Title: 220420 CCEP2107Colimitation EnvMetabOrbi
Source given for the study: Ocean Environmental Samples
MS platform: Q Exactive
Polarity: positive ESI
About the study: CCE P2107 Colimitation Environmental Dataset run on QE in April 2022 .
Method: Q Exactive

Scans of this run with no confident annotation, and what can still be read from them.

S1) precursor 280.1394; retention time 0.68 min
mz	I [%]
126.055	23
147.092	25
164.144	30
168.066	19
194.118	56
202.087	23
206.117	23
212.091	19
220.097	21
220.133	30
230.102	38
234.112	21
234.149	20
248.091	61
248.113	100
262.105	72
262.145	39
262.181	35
Composition C11H22NO7+; not identified further. This scan alone may not settle the call.

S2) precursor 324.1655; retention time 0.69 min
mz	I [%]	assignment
84.045	10	C4H6NO+
87.044	21	C4H7O2+
94.065	10	C6H8N+
98.060	17	C5H8NO+
116.071	22	C5H10NO2+
124.112	16	C8H14N+
130.086	69	C6H12NO2+ (C7H14O6 lost)
138.128	14	C9H16N+ (C4H10O8 lost)
146.081	29	C6H12NO3+ (C7H14O5 lost)
160.097	25	C7H14NO3+ (C6H12O5 lost)
180.102	19	C10H14NO2+ (C3H12O6 lost)
192.138	25	C12H18NO+ (CH8O7 lost)
250.144	13
274.129	27	C12H20NO6+ (CH6O2 lost)
292.139	100	C12H22NO7+ (CH4O lost)
306.137	10
306.170	19
307.130	25
Likely formula C13H25NO8 ([M+H]+, ion C13H26NO8+). (p = 0.72)

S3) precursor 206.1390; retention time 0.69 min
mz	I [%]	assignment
85.065	11	C5H9O+ (C4H11NO3 lost)
88.076	43	C4H10NO+ (C5H10O3 lost)
97.028	17	C5H5O2+ (C4H15NO2 lost)
98.060	56	C5H8NO+ (C4H12O3 lost)
99.044	13	C5H7O2+ (C4H13NO2 lost)
100.076	18	C5H10NO+ (C4H10O3 lost)
112.076	17	C6H10NO+ (C3H10O3 lost)
113.060	33	C6H9O2+ (C3H11NO2 lost)
114.055	24
116.071	19	C5H10NO2+ (C4H10O2 lost)
118.086	20	C5H12NO2+ (C4H8O2 lost)
132.102	22	C6H14NO2+ (C3H6O2 lost)
142.086	27	C7H12NO2+ (C2H8O2 lost)
156.066	29
160.112	16
174.113	77	C8H16NO3+ (CH4O lost)
188.107	51
206.137	100	C9H20NO4+ (precursor)
Likely formula C9H19NO4 ([M+H]+, ion C9H20NO4+). (p = 0.86)

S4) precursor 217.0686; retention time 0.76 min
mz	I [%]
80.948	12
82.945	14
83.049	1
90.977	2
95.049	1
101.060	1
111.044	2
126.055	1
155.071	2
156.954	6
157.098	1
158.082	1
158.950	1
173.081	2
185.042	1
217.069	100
Tentative composition C7H14NaO6+. This scan alone may not settle the call.

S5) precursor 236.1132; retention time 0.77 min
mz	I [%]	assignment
84.045	18	C4H6NO+ (C5H12O5 lost)
90.055	4	C3H8NO2+ (C6H10O4 lost)
96.044	9	C5H6NO+ (C4H12O5 lost)
97.029	16	C5H5O2+ (C4H13NO4 lost)
98.060	11	C5H8NO+ (C4H10O5 lost)
100.076	3
109.029	4
126.055	55	C6H8NO2+ (C3H10O4 lost)
138.055	100	C7H8NO2+ (C2H10O4 lost)
140.071	4
141.055	4
144.066	35	C6H10NO3+ (C3H8O3 lost)
158.081	4	C7H12NO3+ (C2H6O3 lost)
168.066	21	C8H10NO3+ (CH8O3 lost)
182.081	4
186.076	22	C8H12NO4+ (CH6O2 lost)
204.087	23	C8H14NO5+ (CH4O lost)
218.103	3
[M+H]+ of C9H17NO6; probably Methyl 2-acetamido-2-deoxy-glucopyranoside, COC1OC(CO)C(O)C(O)C1NC(C)=O or a near isomer. (p = 0.78)

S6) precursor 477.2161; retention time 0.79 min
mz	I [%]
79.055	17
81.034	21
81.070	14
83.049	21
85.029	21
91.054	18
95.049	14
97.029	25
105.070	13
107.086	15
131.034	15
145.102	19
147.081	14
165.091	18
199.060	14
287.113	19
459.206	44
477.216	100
Neutral losses: H2O to 459.206. Small ions: 165.091 C10H13O2+, 145.102 C11H13+, 131.034 C5H7O4+, 107.086 C8H11+, 105.070 C8H9+, 97.029 C5H5O2+, 95.049 C6H7O+, 91.054 C7H7+, 85.029 C4H5O2+, 83.049 C5H7O+, 81.070 C6H9+, 81.034 C5H5O+, 79.055 C6H7+. Often a marker: 91.054 (benzyl or tropylium); isomers are possible. Formula candidates: C23H33N4O5S+ 0.13; C17H34N4NaO10+ 0.11.

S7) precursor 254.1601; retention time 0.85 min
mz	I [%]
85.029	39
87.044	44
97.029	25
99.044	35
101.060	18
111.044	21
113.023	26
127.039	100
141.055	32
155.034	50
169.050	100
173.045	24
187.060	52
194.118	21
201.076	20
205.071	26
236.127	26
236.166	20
No confident match or formula.

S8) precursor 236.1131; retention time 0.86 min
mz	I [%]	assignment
84.045	18	C4H6NO+ (C5H12O5 lost)
90.055	8	C3H8NO2+ (C6H10O4 lost)
96.044	10	C5H6NO+ (C4H12O5 lost)
97.029	20	C5H5O2+ (C4H13NO4 lost)
98.060	11	C5H8NO+ (C4H10O5 lost)
109.028	4	C6H5O2+ (C3H13NO4 lost)
114.055	4
115.039	5	C5H7O3+ (C4H11NO3 lost)
126.055	57	C6H8NO2+ (C3H10O4 lost)
127.039	4
138.055	100	C7H8NO2+ (C2H10O4 lost)
144.066	37	C6H10NO3+ (C3H8O3 lost)
158.081	4	C7H12NO3+ (C2H6O3 lost)
168.066	21	C8H10NO3+ (CH8O3 lost)
182.081	3
186.076	28	C8H12NO4+ (CH6O2 lost)
204.087	28	C8H14NO5+ (CH4O lost)
218.103	4	C9H16NO5+ (H2O lost)
[M+H]+ of C9H17NO6; probably Methyl 2-acetamido-2-deoxy-glucopyranoside, COC1OC(CO)C(O)C(O)C1NC(C)=O or a near isomer. (p = 0.78)

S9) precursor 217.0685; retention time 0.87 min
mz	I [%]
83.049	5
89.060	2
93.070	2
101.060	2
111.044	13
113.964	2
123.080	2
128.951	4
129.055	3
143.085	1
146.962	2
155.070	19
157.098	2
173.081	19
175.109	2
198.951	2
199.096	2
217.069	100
Composition C7H14NaO6+; not identified further. This scan alone may not settle the call.

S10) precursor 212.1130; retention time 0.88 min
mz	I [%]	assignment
85.029	100	C4H5O2+ (C3H13NO4 lost)
91.039	24	C3H7O3+ (C4H11NO3 lost)
97.029	22	C5H5O2+ (C2H13NO4 lost)
99.044	9	C5H7O2+ (C2H11NO4 lost)
109.029	5	C6H5O2+ (CH13NO4 lost)
127.039	47	C6H7O3+ (CH11NO3 lost)
145.050	81	C6H9O4+ (CH9NO2 lost)
163.060	67	C6H11O5+ (CH7NO lost)
180.088	3
195.102	4
[M+NH4]+ of C7H14O6; a weak lead is Methyl beta-galactoside, COC1OC(CO)C(O)C(O)C1O or something close to it. Likely class: Organooxygen compounds. (p = 0.51).
Candidates for C7H14O6 [M+NH4]+, with the chance of each: Methyl beta-galactoside, COC1OC(CO)C(O)C(O)C1O, p=0.51; 1-(5-hydroxy-4-methoxy-1,3-dioxan-2-yl)ethane-1,2-diol, COC1OC(C(O)CO)OCC1O, p=0.11; something else, p=0.38

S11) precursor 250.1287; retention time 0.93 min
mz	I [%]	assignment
84.045	6	C4H6NO+ (C6H14O5 lost)
86.060	7	C4H8NO+ (C6H12O5 lost)
96.044	17	C5H6NO+ (C5H14O5 lost)
97.029	44	C5H5O2+ (C5H15NO4 lost)
98.060	7	C5H8NO+ (C5H12O5 lost)
104.071	24	C4H10NO2+ (C6H10O4 lost)
114.055	10	C5H8NO2+ (C5H12O4 lost)
115.039	12	C5H7O3+ (C5H13NO3 lost)
126.055	22	C6H8NO2+ (C4H12O4 lost)
132.066	4	C5H10NO3+ (C5H10O3 lost)
138.055	100	C7H8NO2+ (C3H12O4 lost)
140.071	6	C7H10NO2+ (C3H10O4 lost)
144.066	5	C6H10NO3+ (C4H10O3 lost)
158.081	7	C7H12NO3+ (C3H8O3 lost)
168.066	25	C8H10NO3+ (C2H10O3 lost)
182.081	5	C9H12NO3+ (CH8O3 lost)
200.092	10	C9H14NO4+ (CH6O2 lost)
218.103	29	C9H16NO5+ (CH4O lost)
[M+H]+ of C10H19NO6; a weak lead is COC1OC(CO)C(OC)C(O)C1NC(C)=O or something close to it. Likely class: Organooxygen compounds. (p = 0.50)

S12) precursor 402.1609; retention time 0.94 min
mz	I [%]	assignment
85.029	23	C4H5O2+
87.044	9	C4H7O2+
91.039	5	C3H7O3+
97.028	11	C5H5O2+
99.044	12	C5H7O2+
111.044	7	C6H7O2+
113.023	11	C5H5O3+
127.039	20	C6H7O3+
141.055	6	C7H9O3+
145.050	15	C6H9O4+
155.034	100	C7H7O4+
159.029	7	C6H7O5+
159.065	14	C7H11O4+
163.060	10	C6H11O5+
169.050	6	C8H9O4+
173.045	25	C7H9O5+
177.076	7	C7H13O5+
191.055	11	C7H11O6+
[M+NH4]+ of C14H24O12; a weak lead is COC(=O)C1OC(OC)C(O)C(O)C1OC1OC(CO)C(O)C(O)C1O or something close to it. Likely class: Organooxygen compounds. (p = 0.51)

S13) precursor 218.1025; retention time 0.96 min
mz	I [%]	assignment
84.045	5	C4H6NO+ (C5H10O4 lost)
96.044	11	C5H6NO+ (C4H10O4 lost)
97.029	4
98.060	9	C5H8NO+ (C4H8O4 lost)
111.044	3
126.055	19	C6H8NO2+ (C3H8O3 lost)
138.055	100	C7H8NO2+ (C2H8O3 lost)
140.071	8	C7H10NO2+ (C2H6O3 lost)
144.066	4
158.081	7	C7H12NO3+ (C2H4O2 lost)
168.066	13	C8H10NO3+ (CH6O2 lost)
218.101	3	C9H16NO5+ (precursor)
[M+H-H2O]+ of C9H17NO6; a weak lead is COC1C(CO)OC(O)C(NC(C)=O)C1O or something close to it. (p = 0.50).
Candidates for C9H17NO6 [M+H-H2O]+, with the chance of each: COC1C(CO)OC(O)C(NC(C)=O)C1O, p=0.16; COC1C(O)C(CO)OC(O)C1NC(C)=O, p=0.16; COCC1OC(O)C(NC(C)=O)C(O)C1O, p=0.09; Methyl 2-acetamido-2-deoxy-glucopyranoside, COC1OC(CO)C(O)C(O)C1NC(C)=O, p=0.07; something else, p=0.52

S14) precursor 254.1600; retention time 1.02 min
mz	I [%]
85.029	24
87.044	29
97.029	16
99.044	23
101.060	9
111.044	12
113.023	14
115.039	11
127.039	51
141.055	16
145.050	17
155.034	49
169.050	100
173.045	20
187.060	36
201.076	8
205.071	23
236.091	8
No confident match or formula.

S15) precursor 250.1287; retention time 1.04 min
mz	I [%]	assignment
83.049	12	C5H7O+ (C5H13NO5 lost)
84.045	28	C4H6NO+ (C6H14O5 lost)
85.029	16	C4H5O2+ (C6H15NO4 lost)
90.055	19	C3H8NO2+ (C7H12O4 lost)
98.060	22	C5H8NO+ (C5H12O5 lost)
111.044	26	C6H7O2+ (C4H13NO4 lost)
126.055	76	C6H8NO2+ (C4H12O4 lost)
128.071	21	C6H10NO2+ (C4H10O4 lost)
138.055	100	C7H8NO2+ (C3H12O4 lost)
140.071	32	C7H10NO2+ (C3H10O4 lost)
141.055	14	C7H9O3+ (C3H11NO3 lost)
144.066	23	C6H10NO3+ (C4H10O3 lost)
158.082	23	C7H12NO3+ (C3H8O3 lost)
168.066	27	C8H10NO3+ (C2H10O3 lost)
182.081	37	C9H12NO3+ (CH8O3 lost)
186.076	21	C8H12NO4+ (C2H8O2 lost)
200.092	45	C9H14NO4+ (CH6O2 lost)
218.103	56	C9H16NO5+ (CH4O lost)
[M+H]+ of C10H19NO6; a weak lead is COC1OC(CO)C(OC)C(O)C1NC(C)=O or something close to it. (p = 0.50)

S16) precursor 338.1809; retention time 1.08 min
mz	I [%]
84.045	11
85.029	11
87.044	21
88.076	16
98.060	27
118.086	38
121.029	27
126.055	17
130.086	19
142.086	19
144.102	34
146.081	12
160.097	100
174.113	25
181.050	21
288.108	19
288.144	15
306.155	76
Neutral losses: CH4O to 306.155. Formula candidates: C14H28NO8+ 0.80. Assuming C14H28NO8+: assigned ions: 306.155 C13H24NO7+, 288.144 C13H22NO6+, 181.050 C9H9O4+, 174.113 C8H16NO3+, 160.097 C7H14NO3+, 121.029 C7H5O2+, 87.044 C4H7O2+, 85.029 C4H5O2+.

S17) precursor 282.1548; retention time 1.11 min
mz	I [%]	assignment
97.028	81	C5H5O2+ (C6H19NO5 lost)
111.044	28	C6H7O2+ (C5H17NO5 lost)
113.060	29	C6H9O2+ (C5H15NO5 lost)
127.039	84	C6H7O3+ (C5H17NO4 lost)
139.039	38	C7H7O3+ (C4H17NO4 lost)
151.076	39	C9H11O2+ (C2H13NO5 lost)
169.050	42	C8H9O4+ (C3H15NO3 lost)
179.070	32	C10H11O3+ (CH13NO4 lost)
187.060	36	C8H11O5+ (C3H13NO2 lost)
197.045	56
197.081	100	C10H13O4+ (CH11NO3 lost)
215.055	67
215.091	46	C10H15O5+ (CH9NO2 lost)
237.123	28
264.087	37
264.122	85
264.160	35
265.118	50
Tentative composition C11H24NO7+. (p = 0.76)

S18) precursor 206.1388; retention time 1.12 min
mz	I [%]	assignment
86.060	10	C4H8NO+ (C5H12O3 lost)
88.076	22	C4H10NO+ (C5H10O3 lost)
96.044	9	C5H6NO+ (C4H14O3 lost)
97.028	24	C5H5O2+ (C4H15NO2 lost)
97.065	13	C6H9O+ (C3H11NO3 lost)
98.060	11	C5H8NO+ (C4H12O3 lost)
99.044	25	C5H7O2+ (C4H13NO2 lost)
110.060	9	C6H8NO+ (C3H12O3 lost)
112.076	9	C6H10NO+ (C3H10O3 lost)
113.060	10	C6H9O2+ (C3H11NO2 lost)
114.055	75
118.086	28	C5H12NO2+ (C4H8O2 lost)
126.055	16	C6H8NO2+ (C3H12O2 lost)
132.102	17	C6H14NO2+ (C3H6O2 lost)
156.066	100
174.076	13
174.113	24	C8H16NO3+ (CH4O lost)
206.138	46	C9H20NO4+ (precursor)
Composition C9H20NO4+; not identified further. (p = 0.94)

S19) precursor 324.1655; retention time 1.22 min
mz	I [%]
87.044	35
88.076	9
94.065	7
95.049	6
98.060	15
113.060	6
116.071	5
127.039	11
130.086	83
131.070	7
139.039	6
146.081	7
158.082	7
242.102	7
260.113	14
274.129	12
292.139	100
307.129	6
Neutral losses: CH4O to 292.139. Formula candidates: C13H26NO8+ 0.88. Assuming C13H26NO8+: main product ions: 292.139 C12H22NO7+, 274.129 C12H20NO6+, 260.113 C11H18NO6+, 242.102 C11H16NO5+, 158.082 C7H12NO3+, 139.039 C7H7O3+, 131.070 C6H11O3+, 127.039 C6H7O3+, 113.060 C6H9O2+, 95.049 C6H7O+, 87.044 C4H7O2+.

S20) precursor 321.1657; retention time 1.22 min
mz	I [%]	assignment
110.060	27	C6H8NO+
126.055	35	C6H8NO2+ (C7H17NO5 lost)
138.055	60	C7H8NO2+ (C6H17NO5 lost)
146.081	33	C6H12NO3+ (C7H13NO4 lost)
152.071	36	C8H10NO2+ (C5H15NO5 lost)
167.082	43	C8H11N2O2+ (C5H14O5 lost)
177.066	68
193.098	60	C10H13N2O2+ (C3H12O5 lost)
194.082	39	C10H12NO3+ (C3H13NO4 lost)
195.065	55	C10H11O4+ (C3H14N2O3 lost)
203.082	41	C11H11N2O2+ (C2H14O5 lost)
209.094	29
235.108	100	C12H15N2O3+ (CH10O4 lost)
253.119	59	C12H17N2O4+ (CH8O3 lost)
271.130	66	C12H19N2O5+ (CH6O2 lost)
289.141	79
303.098	27
303.133	38
Likely formula C13H24N2O7 ([M+H]+, ion C13H25N2O7+). (p = 0.90)

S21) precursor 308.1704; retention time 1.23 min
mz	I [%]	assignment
83.049	69	C5H7O+
84.045	19
85.029	32	C4H5O2+
99.044	18	C5H7O2+
110.060	36
111.044	80	C6H7O2+ (C7H19NO5 lost)
113.060	17	C6H9O2+ (C7H17NO5 lost)
121.029	19	C7H5O2+ (C6H21NO5 lost)
128.071	28
129.055	57	C6H9O3+ (C7H17NO4 lost)
130.086	27
131.070	21	C6H11O3+ (C7H15NO4 lost)
138.055	18
146.081	38
148.097	45
258.135	23
276.145	100	C12H22NO6+ (CH4O lost)
291.133	33
Tentative composition C13H26NO7+. The call may need more than this one scan. (p = 0.57)

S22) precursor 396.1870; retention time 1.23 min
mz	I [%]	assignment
83.049	7	C5H7O+
84.045	13	C4H6NO+
98.060	14	C5H8NO+
111.044	12	C6H7O2+
125.060	9	C7H9O2+
126.055	40	C6H8NO2+
128.071	9	C6H10NO2+
138.055	100	C7H8NO2+
140.071	8	C7H10NO2+
142.086	6	C7H12NO2+
144.066	7	C6H10NO3+
158.081	7	C7H12NO3+
168.066	36	C8H10NO3+
170.081	17	C8H12NO3+
186.076	12	C8H12NO4+
200.092	13	C9H14NO4+ (C7H16O6 lost)
218.102	21	C9H16NO5+ (C7H14O5 lost)
379.109	7
[M+H]+ of C16H29NO10; a weak lead is COC1OC(C)C(OC2OC(CO)C(O)C(OC)C2NC(C)=O)C(O)C1O or something close to it. (p = 0.50)

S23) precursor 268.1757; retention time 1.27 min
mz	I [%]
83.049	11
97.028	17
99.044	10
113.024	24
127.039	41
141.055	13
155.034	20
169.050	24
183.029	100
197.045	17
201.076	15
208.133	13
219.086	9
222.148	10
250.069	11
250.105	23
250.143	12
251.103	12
Tentative composition C11H26NO6+. The call may need more than this one scan.

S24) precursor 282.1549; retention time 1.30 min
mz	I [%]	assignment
97.029	53	C5H5O2+ (C6H19NO5 lost)
111.044	21	C6H7O2+ (C5H17NO5 lost)
127.039	40	C6H7O3+ (C5H17NO4 lost)
141.055	16	C7H9O3+ (C4H15NO4 lost)
151.076	31	C9H11O2+ (C2H13NO5 lost)
155.034	17	C7H7O4+ (C4H17NO3 lost)
169.050	27	C8H9O4+ (C3H15NO3 lost)
169.086	17	C9H13O3+ (C2H11NO4 lost)
179.070	30	C10H11O3+ (CH13NO4 lost)
197.045	35
197.081	100	C10H13O4+ (CH11NO3 lost)
215.056	36
215.091	45	C10H15O5+ (CH9NO2 lost)
237.124	18
264.084	20
264.122	42
264.164	19
265.118	26
Tentative composition C11H24NO7+. (p = 0.76)

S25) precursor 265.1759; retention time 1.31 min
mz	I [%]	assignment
83.049	5	C5H7O+ (C6H18N2O4 lost)
84.045	4
110.060	6	C6H8NO+ (C5H17NO4 lost)
111.044	18	C6H7O2+ (C5H18N2O3 lost)
126.055	13	C6H8NO2+ (C5H17NO3 lost)
128.071	35	C6H10NO2+ (C5H15NO3 lost)
146.082	3
152.071	5	C8H10NO2+ (C3H15NO3 lost)
170.081	100	C8H12NO3+ (C3H13NO2 lost)
188.092	64	C8H14NO4+ (C3H11NO lost)
220.118	11	C9H18NO5+ (C2H7N lost)
233.122	3
247.108	19
247.146	3
Likely formula C11H21NO5 ([M+NH4]+, ion C11H25N2O5+). (p = 0.83)
